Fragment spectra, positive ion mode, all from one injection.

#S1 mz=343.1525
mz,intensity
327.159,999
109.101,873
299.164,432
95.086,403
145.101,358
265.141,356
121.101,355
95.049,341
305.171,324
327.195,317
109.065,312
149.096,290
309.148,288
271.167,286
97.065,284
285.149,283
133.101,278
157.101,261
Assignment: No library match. No confident formula. Small ions: 157.101 C12H13+, 149.096 C10H13O+, 145.101 C11H13+, 133.101 C10H13+, 121.101 C9H13+, 109.101 C8H13+, 109.065 C7H9O+, 97.065 C6H9O+, 95.086 C7H11+, 95.049 C6H7O+. RT 7.6 min.

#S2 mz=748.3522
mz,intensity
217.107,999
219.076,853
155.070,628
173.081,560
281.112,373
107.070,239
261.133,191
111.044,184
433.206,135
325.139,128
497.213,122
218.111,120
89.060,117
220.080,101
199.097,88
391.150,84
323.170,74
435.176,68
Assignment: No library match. No confident formula. Small ions: 155.070 C8H11O3+, 111.044 C6H7O2+, 107.070 C4H11O3+, 89.060 C4H9O2+. RT 7.5 min.

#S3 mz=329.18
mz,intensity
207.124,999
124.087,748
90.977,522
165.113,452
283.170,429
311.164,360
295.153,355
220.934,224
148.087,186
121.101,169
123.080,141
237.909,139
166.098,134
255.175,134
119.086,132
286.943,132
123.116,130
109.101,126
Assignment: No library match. No confident formula. Small ions: 165.113 C8H13N4+, 148.087 C8H10N3+, 124.087 C6H10N3+, 123.116 C9H15+, 123.080 C8H11O+, 121.101 C9H13+, 119.086 C9H11+, 109.101 C8H13+. RT 7.5 min.

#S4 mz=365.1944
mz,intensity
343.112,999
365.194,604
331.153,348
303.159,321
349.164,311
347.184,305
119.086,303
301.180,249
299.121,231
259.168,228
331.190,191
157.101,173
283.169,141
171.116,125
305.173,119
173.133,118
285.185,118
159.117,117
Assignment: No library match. No confident formula. Small ions: 173.133 C13H17+, 159.117 C12H15+, 157.101 C12H13+, 119.086 C9H11+. RT 7.6 min.

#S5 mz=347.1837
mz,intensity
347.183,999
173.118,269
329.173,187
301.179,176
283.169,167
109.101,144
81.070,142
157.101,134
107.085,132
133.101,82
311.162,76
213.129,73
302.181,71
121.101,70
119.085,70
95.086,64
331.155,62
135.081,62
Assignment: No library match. No confident formula. Small ions: 157.101 C12H13+, 135.081 C9H11O+, 133.101 C10H13+, 121.101 C9H13+, 119.085 C9H11+, 109.101 C8H13+, 107.085 C8H11+, 95.086 C7H11+, 81.070 C6H9+. RT 7.5 min.

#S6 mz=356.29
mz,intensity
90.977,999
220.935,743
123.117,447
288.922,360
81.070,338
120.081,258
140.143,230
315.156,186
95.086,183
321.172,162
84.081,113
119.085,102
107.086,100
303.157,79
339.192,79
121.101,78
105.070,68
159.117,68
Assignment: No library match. No confident formula. Small ions: 140.143 C9H18N+, 123.117 C9H15+, 121.101 C9H13+, 120.081 C8H10N+, 119.085 C9H11+, 107.086 C8H11+, 105.070 C8H9+, 95.086 C7H11+, 84.081 C5H10N+, 81.070 C6H9+. RT 7.5 min.

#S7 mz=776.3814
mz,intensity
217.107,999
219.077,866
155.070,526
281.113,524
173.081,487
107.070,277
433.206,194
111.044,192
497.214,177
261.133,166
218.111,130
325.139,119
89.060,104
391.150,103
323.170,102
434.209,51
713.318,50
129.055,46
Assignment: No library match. No confident formula. Small ions: 155.070 C8H11O3+, 111.044 C6H7O2+, 107.070 C4H11O3+, 89.060 C4H9O2+. RT 7.6 min.

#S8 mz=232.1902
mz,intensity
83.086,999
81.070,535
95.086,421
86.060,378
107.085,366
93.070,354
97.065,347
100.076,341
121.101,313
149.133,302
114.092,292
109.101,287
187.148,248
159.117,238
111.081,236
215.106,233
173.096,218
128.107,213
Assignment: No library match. No confident formula. Small ions: 128.107 C7H14NO+, 114.092 C6H12NO+, 100.076 C5H10NO+, 86.060 C4H8NO+, 83.086 C6H11+. RT 7.6 min.

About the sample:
Source given for the study: environmental samples
MS platform: Q Exactive
Preparation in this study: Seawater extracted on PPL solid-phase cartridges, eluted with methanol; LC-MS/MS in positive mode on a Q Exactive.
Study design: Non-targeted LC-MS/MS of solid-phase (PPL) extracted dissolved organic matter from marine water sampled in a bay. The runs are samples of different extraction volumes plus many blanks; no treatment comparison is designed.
Extract: PPL solid-phase extraction
Method: positive mode
Material: seawater dissolved organic matter
Study: Marine DOM Hawaii K-Bay Survey
Repository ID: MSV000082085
